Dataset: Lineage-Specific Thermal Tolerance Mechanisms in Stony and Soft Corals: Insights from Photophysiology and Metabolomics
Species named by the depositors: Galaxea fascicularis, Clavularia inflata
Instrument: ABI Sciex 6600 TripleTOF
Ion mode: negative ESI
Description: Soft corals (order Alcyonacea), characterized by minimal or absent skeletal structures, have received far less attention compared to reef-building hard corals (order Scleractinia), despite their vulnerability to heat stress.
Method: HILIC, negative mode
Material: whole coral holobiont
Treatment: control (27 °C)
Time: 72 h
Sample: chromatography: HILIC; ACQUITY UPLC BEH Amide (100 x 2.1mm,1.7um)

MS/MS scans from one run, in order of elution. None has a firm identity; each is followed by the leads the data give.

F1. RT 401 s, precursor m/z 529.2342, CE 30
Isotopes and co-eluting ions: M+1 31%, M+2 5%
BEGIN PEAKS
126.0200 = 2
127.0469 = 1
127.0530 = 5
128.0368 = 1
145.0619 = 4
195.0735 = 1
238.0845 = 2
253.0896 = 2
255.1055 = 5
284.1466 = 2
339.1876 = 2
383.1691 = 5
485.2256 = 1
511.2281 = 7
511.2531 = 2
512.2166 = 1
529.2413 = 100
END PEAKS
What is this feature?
Tentative composition C20H33N8O9-.
Possible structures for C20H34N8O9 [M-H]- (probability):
  NC(=O)CCC(N)C(=O)NC(CCC(N)=O)C(=O)NC(CCC(N)=O)C(=O)NC(CCC(N)=O)C(=O)O (in silico) 14%
  not listed 86%
Peaks:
  m/z 529.2413 C20H33N8O9- (precursor)
  m/z 511.2281 C20H31N8O8- (loss of H2O)
  m/z 145.0619 C5H9N2O3-
  m/z 126.0200 C5H4NO3-

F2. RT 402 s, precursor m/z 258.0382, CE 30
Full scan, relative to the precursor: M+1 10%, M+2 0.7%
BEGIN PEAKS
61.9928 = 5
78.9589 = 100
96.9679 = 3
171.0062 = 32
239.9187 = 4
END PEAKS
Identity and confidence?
Tentatively glycero-3-phosphoserine, NC(COP(=O)(O)OCC(O)CO)C(=O)O (C6H14NO8P, [M-H]-). Class: Glycerophospholipids.
Possible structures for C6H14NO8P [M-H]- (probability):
  glycero-3-phosphoserine, NC(COP(=O)(O)OCC(O)CO)C(=O)O 64%
  NC(COP(=O)(O)OC(CO)CO)C(=O)O 5%
  not listed 31%
Peaks:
  m/z 171.0062 C3H8O6P- (loss of C3H5NO2)
  m/z 78.9589 O3P-

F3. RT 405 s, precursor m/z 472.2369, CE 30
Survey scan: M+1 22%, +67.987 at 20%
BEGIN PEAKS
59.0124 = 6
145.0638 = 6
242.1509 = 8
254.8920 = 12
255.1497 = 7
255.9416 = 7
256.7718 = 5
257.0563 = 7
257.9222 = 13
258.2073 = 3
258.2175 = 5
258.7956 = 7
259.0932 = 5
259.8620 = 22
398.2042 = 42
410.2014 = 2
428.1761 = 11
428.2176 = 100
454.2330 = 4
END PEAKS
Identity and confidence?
Ion C20H34N5O8-, likely [M-H]- of C20H35N5O8; structure open.
Possible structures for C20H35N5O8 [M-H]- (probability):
  CC(=O)NC(CO)C(=O)NC(C(=O)N1CCCC1C(=O)NC(CCCCN)C(=O)O)C(C)O (in silico) 13%
  not listed 87%
Peaks:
  m/z 454.2330 C20H32N5O7- (loss of H2O)
  m/z 428.2176 C18H30N5O7- (loss of C2H4O)
  m/z 428.1761 C17H26N5O8- (loss of C3H8)
  m/z 398.2042 C17H28N5O6- (loss of C3H6O2)
  m/z 259.0932 C10H15N2O6-
  m/z 258.2175 C13H28N3O2-
  m/z 257.0563 C13H9N2O4-
  m/z 255.1497 C16H19N2O-
  m/z 242.1509 C11H20N3O3-

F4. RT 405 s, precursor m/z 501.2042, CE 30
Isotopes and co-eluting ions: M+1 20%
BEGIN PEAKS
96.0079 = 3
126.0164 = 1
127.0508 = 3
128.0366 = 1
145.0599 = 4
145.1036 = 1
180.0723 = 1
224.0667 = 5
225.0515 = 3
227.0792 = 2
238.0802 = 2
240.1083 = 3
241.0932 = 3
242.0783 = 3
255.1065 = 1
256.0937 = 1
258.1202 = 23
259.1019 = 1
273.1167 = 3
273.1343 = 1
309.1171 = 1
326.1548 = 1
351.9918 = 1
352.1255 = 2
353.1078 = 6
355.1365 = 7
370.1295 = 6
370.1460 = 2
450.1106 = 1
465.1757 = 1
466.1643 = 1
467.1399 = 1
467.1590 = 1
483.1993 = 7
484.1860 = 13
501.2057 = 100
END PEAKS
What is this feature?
Tentatively NC(=O)CCC(NC(=O)C(CCC(N)=O)NC(=O)C(CC(N)=O)NC(=O)C(N)CC(N)=O)C(=O)O or a related isomer (C18H30N8O9, [M-H]-). Class: Polypeptides.
Possible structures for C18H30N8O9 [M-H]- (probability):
  NC(=O)CCC(NC(=O)C(CCC(N)=O)NC(=O)C(CC(N)=O)NC(=O)C(N)CC(N)=O)C(=O)O 37%
  not listed 63%
Peaks:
  m/z 501.2057 C18H29N8O9- (precursor)
  m/z 483.1993 C18H27N8O8- (loss of H2O)
  m/z 467.1590 C17H23N8O8- (loss of CH6O)
  m/z 466.1643 C18H24N7O8- (loss of H2O + NH3)
  m/z 370.1460 C13H20N7O6-
  m/z 352.1255 C14H18N5O6-
  m/z 128.0366 C5H6NO3-
  m/z 127.0508 C5H7N2O2-
  m/z 96.0079 C4H2NO2-

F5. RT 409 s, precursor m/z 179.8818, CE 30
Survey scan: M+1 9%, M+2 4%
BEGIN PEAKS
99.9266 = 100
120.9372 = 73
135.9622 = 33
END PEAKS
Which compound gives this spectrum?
Reads as inorganic or metal-containing ion.

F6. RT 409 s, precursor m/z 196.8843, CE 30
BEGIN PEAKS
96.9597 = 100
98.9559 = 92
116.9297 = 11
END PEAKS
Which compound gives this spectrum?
Reads as inorganic or metal-containing ion. The spectrum may be mixed.

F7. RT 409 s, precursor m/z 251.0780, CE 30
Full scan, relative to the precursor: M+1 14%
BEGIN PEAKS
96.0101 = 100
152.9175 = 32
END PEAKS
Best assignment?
Ion C10H11N4O4-, likely [M-H]- of C10H12N4O4; structure open. A better scan would help confirm this.
Peaks:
  m/z 96.0101 C4H2NO2-

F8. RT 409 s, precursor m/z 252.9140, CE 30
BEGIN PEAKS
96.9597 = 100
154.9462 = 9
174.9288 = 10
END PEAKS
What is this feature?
Reads as inorganic or metal-containing ion.

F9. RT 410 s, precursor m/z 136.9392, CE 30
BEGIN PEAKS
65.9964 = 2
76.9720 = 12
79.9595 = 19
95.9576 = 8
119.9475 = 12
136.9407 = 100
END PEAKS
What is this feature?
Reads as inorganic or metal-containing ion. A better scan would help confirm this.

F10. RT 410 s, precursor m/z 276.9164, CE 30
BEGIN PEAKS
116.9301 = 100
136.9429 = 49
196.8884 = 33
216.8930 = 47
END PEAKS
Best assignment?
Reads as inorganic or metal-containing ion.

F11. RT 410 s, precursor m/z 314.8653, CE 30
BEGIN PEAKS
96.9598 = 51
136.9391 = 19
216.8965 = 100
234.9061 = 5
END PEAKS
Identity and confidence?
Reads as inorganic or metal-containing ion.

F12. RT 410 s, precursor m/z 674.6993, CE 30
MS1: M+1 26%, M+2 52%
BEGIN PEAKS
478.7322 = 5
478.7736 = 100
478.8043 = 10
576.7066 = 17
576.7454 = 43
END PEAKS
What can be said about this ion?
Reads as inorganic or metal-containing ion.

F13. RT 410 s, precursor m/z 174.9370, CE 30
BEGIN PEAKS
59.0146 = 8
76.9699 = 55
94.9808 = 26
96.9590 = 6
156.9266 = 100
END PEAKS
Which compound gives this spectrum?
Reads as inorganic or metal-containing ion.

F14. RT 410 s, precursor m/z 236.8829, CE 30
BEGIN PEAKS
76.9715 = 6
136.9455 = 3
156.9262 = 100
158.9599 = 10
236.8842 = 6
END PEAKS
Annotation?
Tentative composition CHO8S3-. This ion alone may not settle the call.
Peaks:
  m/z 236.8842 CHO8S3- (precursor)
  m/z 156.9262 CHO5S2- (loss of SO3)
  m/z 76.9715 CHO2S-

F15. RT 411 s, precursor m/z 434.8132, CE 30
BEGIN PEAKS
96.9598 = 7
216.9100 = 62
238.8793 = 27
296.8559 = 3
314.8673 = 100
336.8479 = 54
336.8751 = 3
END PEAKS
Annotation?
Reads as inorganic or metal-containing ion.

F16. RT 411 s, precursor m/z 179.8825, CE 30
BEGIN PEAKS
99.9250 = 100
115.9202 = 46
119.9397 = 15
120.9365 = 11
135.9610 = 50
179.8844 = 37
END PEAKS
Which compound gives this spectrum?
Reads as inorganic or metal-containing ion.
